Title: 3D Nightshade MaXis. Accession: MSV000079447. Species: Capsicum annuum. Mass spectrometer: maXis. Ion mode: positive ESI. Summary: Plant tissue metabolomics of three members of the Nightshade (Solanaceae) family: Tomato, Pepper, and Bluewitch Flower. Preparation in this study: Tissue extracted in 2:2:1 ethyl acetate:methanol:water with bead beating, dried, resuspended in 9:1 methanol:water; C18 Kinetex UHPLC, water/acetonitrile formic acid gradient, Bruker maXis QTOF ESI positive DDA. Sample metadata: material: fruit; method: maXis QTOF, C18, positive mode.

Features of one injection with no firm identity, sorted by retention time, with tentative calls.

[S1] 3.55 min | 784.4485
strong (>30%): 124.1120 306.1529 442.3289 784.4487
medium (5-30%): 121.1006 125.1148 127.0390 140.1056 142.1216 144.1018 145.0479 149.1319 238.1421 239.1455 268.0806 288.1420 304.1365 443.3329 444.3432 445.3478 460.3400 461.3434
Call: Mass differences fit C12H20O10 to 460.3400. By mass alone: 149.1319 C11H17+, 124.1120 C8H14N+, 121.1006 C9H13+. No confident formula. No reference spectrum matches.

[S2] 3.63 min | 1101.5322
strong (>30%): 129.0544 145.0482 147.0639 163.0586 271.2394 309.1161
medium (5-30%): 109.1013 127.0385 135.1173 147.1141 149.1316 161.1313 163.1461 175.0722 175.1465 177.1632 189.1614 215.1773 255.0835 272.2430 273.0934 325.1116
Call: [M+H]+ of C50H84O26; a weak lead is C=CC(C)(CCC=C(C)CCC=C(C)CCC=C(C)COC1OC(COC2OC(C)C(O)C(O)C2O)C(O)C(O)C1OC1OC(CO)C(O)C(O)C1O)OC1OC(CO)C(OC2OC(CO)C(O)C(O)C2O)C(O)C1O or something close to it.
Assigned peaks: 109.1013 C8H13+ | 127.0385 C6H7O3+ | 129.0544 C6H9O3+ | 135.1173 C10H15+ | 145.0482 C6H9O4+ | 147.0639 C6H11O4+ | 149.1316 C11H17+ | 161.1313 C12H17+ | 163.0586 C6H11O5+ | 163.1461 C12H19+ | 175.1465 C13H19+ | 177.1632 C13H21+ | 189.1614 C14H21+ | 215.1773 C16H23+ | 255.0835 C12H15O6+ | 271.2394 C20H31+ | 273.0934 C12H17O7+ | 309.1161 C12H21O9+ | 325.1116 C12H21O10+
Candidates for C50H84O26 [M+H]+, with the chance of each: C=CC(C)(CCC=C(C)CCC=C(C)CCC=C(C)COC1OC(COC2OC(C)C(O)C(O)C2O)C(O)C(O)C1OC1OC(CO)C(O)C(O)C1O)OC1OC(CO)C(O)C(O)C1OC1OC(CO)C(O)C(O)C1O 0.20 | Capsianoside III, C=CC(C)(CCC=C(C)CCC=C(C)CCC=C(C)COC1OC(CO)C(O)C(O)C1OC1OC(COC2OC(C)C(O)C(O)C2O)C(O)C(O)C1O)OC1OC(CO)C(O)C(O)C1OC1OC(CO)C(O)C(O)C1O 0.17 | C=CC(C)(CCC=C(C)CCC=C(C)CCC=C(C)COC1OC(COC2OC(C)C(O)C(O)C2O)C(O)C(O)C1OC1OC(CO)C(O)C(O)C1O)OC1OC(CO)C(OC2OC(CO)C(O)C(O)C2O)C(O)C1O 0.05 | C=CC(C)(CCC=C(C)CCC=C(C)C(O)CC=C(C)COC1OC(COC2OC(C)C(O)C(O)C2O)C(OC2OC(C)C(O)C(O)C2O)C(O)C1O)OC1OC(CO)C(O)C(O)C1OC1OC(CO)C(O)C(O)C1O 0.04 | not listed 0.54

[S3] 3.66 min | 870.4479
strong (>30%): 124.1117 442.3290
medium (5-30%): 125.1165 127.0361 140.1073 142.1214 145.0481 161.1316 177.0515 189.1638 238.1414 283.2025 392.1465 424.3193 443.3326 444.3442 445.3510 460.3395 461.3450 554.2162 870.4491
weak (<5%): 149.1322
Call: By mass alone: 161.1316 C12H17+, 140.1073 C8H14NO+, 124.1117 C8H14N+. No confident formula. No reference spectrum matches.

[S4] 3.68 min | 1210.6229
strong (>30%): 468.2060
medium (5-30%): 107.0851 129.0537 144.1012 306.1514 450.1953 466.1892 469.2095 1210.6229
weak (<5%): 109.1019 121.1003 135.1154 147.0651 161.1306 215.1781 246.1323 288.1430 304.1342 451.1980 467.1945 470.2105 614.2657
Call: Best ion formula, uncertain: C57H96NO26+.
Assigned peaks: 107.0851 C8H11+ | 129.0537 C6H9O3+ | 135.1154 C10H15+ | 144.1012 C7H14NO2+ | 147.0651 C6H11O4+ | 246.1323 C11H20NO5+ | 306.1514 C13H24NO7+ | 450.1953 C19H32NO11+ | 466.1892 C19H32NO12+ | 468.2060 C19H34NO12+ | 1210.6229 C57H96NO26+ precursor

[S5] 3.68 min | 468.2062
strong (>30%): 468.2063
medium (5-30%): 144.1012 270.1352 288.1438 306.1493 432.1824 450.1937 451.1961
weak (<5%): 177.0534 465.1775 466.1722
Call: Best ion formula, uncertain: C19H34NO12+.
Assigned peaks: 144.1012 C7H14NO2+ | 177.0534 C10H9O3+ | 288.1438 C13H22NO6+ (C6H12O6 lost) | 432.1824 C19H30NO10+ (2 H2O lost) | 450.1937 C19H32NO11+ (H2O lost) | 468.2063 C19H34NO12+ precursor

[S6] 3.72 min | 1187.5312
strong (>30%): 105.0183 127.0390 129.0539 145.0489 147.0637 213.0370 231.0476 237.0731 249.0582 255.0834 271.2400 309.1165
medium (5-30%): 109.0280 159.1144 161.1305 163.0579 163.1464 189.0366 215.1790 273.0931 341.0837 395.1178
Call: By mass alone: 105.0183 C3H5O4+. No confident formula. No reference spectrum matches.

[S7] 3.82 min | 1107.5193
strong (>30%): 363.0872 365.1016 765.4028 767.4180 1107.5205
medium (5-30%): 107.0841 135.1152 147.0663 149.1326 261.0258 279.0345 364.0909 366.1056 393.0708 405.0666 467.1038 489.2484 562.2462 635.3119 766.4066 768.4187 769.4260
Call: [M+Na]+ of C50H84O25; a weak lead is Capsianoside ii, C=CC(C)(CCC=C(C)CCC=C(C)CCC=C(C)COC1OC(C)C(O)C(OC2OC(COC3OC(C)C(O)C(O)C3O)C(O)C(O)C2O)C1O)OC1OC(CO)C(O)C(O)C1OC1OC(CO)C(O)C(O)C1O or something close to it. Class: Prenol lipids.
Assigned peaks: 107.0841 C8H11+ | 135.1152 C10H15+ | 149.1326 C11H17+ | 279.0345 C9H11O10+ | 635.3119 C26H51O17+ | 769.4260 C38H66NaO14+ | 1107.5205 C50H84NaO25+ precursor
Candidates for C50H84O25 [M+Na]+, with the chance of each: Capsianoside ii, C=CC(C)(CCC=C(C)CCC=C(C)CCC=C(C)COC1OC(C)C(O)C(OC2OC(COC3OC(C)C(O)C(O)C3O)C(O)C(O)C2O)C1O)OC1OC(CO)C(O)C(O)C1OC1OC(CO)C(O)C(O)C1O 0.57 | C=CC(C)(CCC=C(C)CCC=C(C)CCC=C(C)COC1OC(COC2OC(C)C(O)C(O)C2O)C(OC2OC(C)C(O)C(O)C2O)C(O)C1O)OC1OC(CO)C(OC2OC(CO)C(O)C(O)C2O)C(O)C1O 0.05 | C=CC(C)(CCC=C(C)CCC=C(C)CCC=C(C)COC1OC(COC2OC(C)C(O)C(O)C2O)C(OC2OC(C)C(O)C(O)C2O)C(O)C1O)OC1OC(CO)C(O)C(O)C1OC1OC(CO)C(O)C(O)C1O 0.05 | not listed 0.33

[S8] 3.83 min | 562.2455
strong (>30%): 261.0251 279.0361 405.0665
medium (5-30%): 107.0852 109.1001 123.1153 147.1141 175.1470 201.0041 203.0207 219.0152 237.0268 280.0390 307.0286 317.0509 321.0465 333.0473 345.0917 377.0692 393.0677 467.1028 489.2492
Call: By mass alone: 107.0852 C8H11+. No confident formula. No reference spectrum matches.

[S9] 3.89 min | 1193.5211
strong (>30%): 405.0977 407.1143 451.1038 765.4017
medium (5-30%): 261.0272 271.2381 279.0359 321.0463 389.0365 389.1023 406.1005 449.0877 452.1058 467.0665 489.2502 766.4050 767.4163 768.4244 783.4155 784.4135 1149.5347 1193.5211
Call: C53H86NaO28+; most likely C53H86O28 as [M+Na]+. No structure assigned. Class: Prenol lipids. Another ion of the same compound would help confirm this.

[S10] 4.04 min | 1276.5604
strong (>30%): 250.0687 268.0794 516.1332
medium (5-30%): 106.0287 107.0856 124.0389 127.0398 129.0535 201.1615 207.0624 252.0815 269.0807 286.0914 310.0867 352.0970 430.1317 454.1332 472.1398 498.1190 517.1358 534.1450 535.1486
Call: By mass alone: 107.0856 C8H11+. No confident formula. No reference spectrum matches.

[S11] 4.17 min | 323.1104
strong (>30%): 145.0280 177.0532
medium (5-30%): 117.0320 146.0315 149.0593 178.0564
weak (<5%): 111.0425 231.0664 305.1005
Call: [M+H-H2O]+ of C16H20O8; a weak lead is COc1cc(C=CC(=O)OC2C(C)OC(O)C(O)C2O)ccc1O or something close to it. Class: Cinnamic acids and derivatives. This scan alone may not settle the call.
Assigned peaks: 111.0425 C6H7O2+ | 117.0320 C8H5O+ | 145.0280 C9H5O2+ (C7H14O5 lost) | 149.0593 C9H9O2+ (C7H10O5 lost) | 177.0532 C10H9O3+ (C6H10O4 lost)
Candidates for C16H20O8 [M+H-H2O]+, with the chance of each: COc1cc(C=CC(=O)OC2C(C)OC(O)C(O)C2O)ccc1O 0.33 | COc1cc(C=CC(=O)OC2C(O)C(C)OC(O)C2O)ccc1O 0.05 | COc1cc(C=CC(=O)OC2C(O)OC(C)C(O)C2O)ccc1O 0.05 | not listed 0.57

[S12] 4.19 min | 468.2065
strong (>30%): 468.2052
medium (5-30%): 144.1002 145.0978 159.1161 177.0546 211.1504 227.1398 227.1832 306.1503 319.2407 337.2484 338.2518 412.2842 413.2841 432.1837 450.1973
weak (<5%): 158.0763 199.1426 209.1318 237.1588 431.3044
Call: Mass differences fit 2 H2O to 432.1837, C6H10O5 to 306.1503, C12H20O10 to 144.1002. By mass alone: 159.1161 C12H15+. No confident formula. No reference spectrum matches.

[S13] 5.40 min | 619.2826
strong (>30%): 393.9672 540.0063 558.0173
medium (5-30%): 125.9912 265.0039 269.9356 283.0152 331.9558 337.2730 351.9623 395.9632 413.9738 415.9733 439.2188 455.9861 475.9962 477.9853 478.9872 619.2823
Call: Ion formula C27H49NaO12P+; adduct and structure open. This scan alone may not settle the call. Much of the strong signal is not assigned to this ion.

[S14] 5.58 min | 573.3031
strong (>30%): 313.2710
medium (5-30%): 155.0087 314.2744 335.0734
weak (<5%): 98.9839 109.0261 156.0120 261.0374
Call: Probably LPI 16:0, C25H49O12P, as [M+H]+.
Assigned peaks: 155.0087 C3H8O5P+ | 313.2710 C19H37O3+ | 335.0734 C9H20O11P+

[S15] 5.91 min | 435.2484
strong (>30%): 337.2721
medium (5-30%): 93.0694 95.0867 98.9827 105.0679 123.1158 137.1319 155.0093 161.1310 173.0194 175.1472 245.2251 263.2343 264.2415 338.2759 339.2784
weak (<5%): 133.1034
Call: Tentatively the lipid LPA 18:2 (C21H39O7P, [M+H]+).
Assigned peaks: 93.0694 C7H9+ | 98.9827 H4O4P+ | 123.1158 C9H15+ | 137.1319 C10H17+ | 155.0093 C3H8O5P+ | 161.1310 C12H17+ | 173.0194 C3H10O6P+ | 175.1472 C13H19+ | 245.2251 C18H29+ (C3H11O7P lost) | 263.2343 C18H31O+ (C3H9O6P lost) | 337.2721 C21H37O3+ (H3PO4 lost)

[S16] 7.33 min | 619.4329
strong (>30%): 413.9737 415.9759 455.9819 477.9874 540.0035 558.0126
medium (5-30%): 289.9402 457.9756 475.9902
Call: Ion formula C40H59O5+; adduct and structure open. This scan alone may not settle the call. Much of the strong signal is not assigned to this ion.

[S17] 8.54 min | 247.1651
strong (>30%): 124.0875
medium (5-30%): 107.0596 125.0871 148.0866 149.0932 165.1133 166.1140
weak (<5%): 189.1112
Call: Best ion formula, uncertain: C12H19N6+.
Assigned peaks: 107.0596 C6H7N2+ (C6H12N4 lost) | 124.0875 C6H10N3+ (C6H9N3 lost) | 148.0866 C8H10N3+ (C4H9N3 lost) | 165.1133 C8H13N4+ (C4H6N2 lost) | 189.1112 C10H13N4+ (C2H6N2 lost)

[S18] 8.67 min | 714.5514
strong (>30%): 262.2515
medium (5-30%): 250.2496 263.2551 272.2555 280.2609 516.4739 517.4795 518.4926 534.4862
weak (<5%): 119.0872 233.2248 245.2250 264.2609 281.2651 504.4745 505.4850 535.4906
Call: Tentatively the lipid HexCer 34:2;O3 (C40H75NO9, [M+H]+).
Assigned peaks: 233.2248 C17H29+ | 250.2496 C17H32N+ | 262.2515 C18H32N+ | 272.2555 C16H34NO2+ | 280.2609 C18H34NO+ | 504.4745 C33H62NO2+ | 516.4739 C34H62NO2+ (C6H14O7 lost) | 517.4795 C31H65O5+ (C9H11NO4 lost) | 518.4926 C34H64NO2+ (C6H12O7 lost) | 534.4862 C34H64NO3+ (C6H12O6 lost)

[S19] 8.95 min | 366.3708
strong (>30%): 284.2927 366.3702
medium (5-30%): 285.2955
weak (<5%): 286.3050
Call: [M+H]+ of C24H47NO; a weak lead is N-cyclohexyloctadecanamide, CCCCCCCCCCCCCCCCCC(=O)NC1CCCCC1 or something close to it.
Assigned peaks: 284.2927 C18H38NO+ (C6H10 lost) | 366.3702 C24H48NO+ precursor
Candidates for C24H47NO [M+H]+, with the chance of each: N-cyclohexyloctadecanamide, CCCCCCCCCCCCCCCCCC(=O)NC1CCCCC1 0.66 | not listed 0.34

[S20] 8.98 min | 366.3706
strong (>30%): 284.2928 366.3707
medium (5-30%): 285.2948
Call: [M+H]+ of C24H47NO; a weak lead is N-cyclohexyloctadecanamide, CCCCCCCCCCCCCCCCCC(=O)NC1CCCCC1 or something close to it.
Assigned peaks: 284.2928 C18H38NO+ (C6H10 lost) | 366.3707 C24H48NO+ precursor
Candidates for C24H47NO [M+H]+, with the chance of each: N-cyclohexyloctadecanamide, CCCCCCCCCCCCCCCCCC(=O)NC1CCCCC1 0.66 | not listed 0.34

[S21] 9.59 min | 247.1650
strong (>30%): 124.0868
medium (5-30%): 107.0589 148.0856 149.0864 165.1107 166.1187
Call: Best ion formula, uncertain: C12H19N6+.
Assigned peaks: 107.0589 C6H7N2+ (C6H12N4 lost) | 124.0868 C6H10N3+ (C6H9N3 lost) | 148.0856 C8H10N3+ (C4H9N3 lost)

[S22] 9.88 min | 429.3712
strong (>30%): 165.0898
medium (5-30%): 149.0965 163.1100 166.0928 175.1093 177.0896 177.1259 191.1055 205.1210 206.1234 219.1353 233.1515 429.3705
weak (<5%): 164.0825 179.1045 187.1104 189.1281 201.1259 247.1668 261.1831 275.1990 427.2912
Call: C29H49O2+; most likely C29H48O2 as [M+H]+. No structure assigned.
Assigned peaks: 149.0965 C10H13O+ | 163.1100 C11H15O+ | 165.0898 C10H13O2+ | 177.0896 C11H13O2+ | 177.1259 C12H17O+ | 179.1045 C11H15O2+ | 187.1104 C13H15O+ | 191.1055 C12H15O2+ | 201.1259 C14H17O+ | 205.1210 C13H17O2+ | 219.1353 C14H19O2+ | 233.1515 C15H21O2+ (C14H28 lost) | 247.1668 C16H23O2+ (C13H26 lost) | 429.3705 C29H49O2+ precursor
Candidates for C29H48O2 [M+H]+, with the chance of each: C=C(C)CCCC(C)CCCC(C)CCCC1(C)CCc2c(C)c(O)c(C)c(C)c2O1 0.30 | C=C(C)C(CCC(C)CCCC(C)C)CCC1(C)CCc2c(C)c(O)c(C)c(C)c2O1 0.03 | not listed 0.67
